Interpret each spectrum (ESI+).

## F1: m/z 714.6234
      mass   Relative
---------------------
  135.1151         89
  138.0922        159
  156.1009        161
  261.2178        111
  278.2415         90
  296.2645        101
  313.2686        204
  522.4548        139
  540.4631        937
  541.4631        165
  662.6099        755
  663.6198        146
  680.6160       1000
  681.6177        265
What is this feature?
Tentative composition C42H84NO7+. It comes off at 18.1 min.

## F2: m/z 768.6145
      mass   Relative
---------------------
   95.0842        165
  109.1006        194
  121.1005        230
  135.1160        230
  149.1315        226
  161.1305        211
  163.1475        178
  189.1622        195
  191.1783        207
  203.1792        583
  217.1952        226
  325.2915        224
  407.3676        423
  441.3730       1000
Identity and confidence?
C48H82NO6+; most likely C48H78O6 as [M+NH4]+. No structure assigned. Confidence 0.87. It comes off at 18.1 min.

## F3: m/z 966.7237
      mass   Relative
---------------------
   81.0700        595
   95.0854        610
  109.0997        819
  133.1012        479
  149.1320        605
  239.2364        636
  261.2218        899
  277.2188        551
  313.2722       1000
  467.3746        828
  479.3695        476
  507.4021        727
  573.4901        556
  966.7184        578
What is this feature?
Small ions: 149.1320 C11H17+, 95.0854 C7H11+, 81.0700 C6H9+. It comes off at 18.1 min.

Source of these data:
Source: Euphorbia segetalis
MS platform: Maxis II q-TOF
Study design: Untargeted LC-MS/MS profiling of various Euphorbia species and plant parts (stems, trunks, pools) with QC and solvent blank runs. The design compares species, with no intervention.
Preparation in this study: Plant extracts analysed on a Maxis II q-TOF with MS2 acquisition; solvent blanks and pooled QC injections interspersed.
Study: Various plant parts
Keywords: Euphorbia, LC-MS
MassIVE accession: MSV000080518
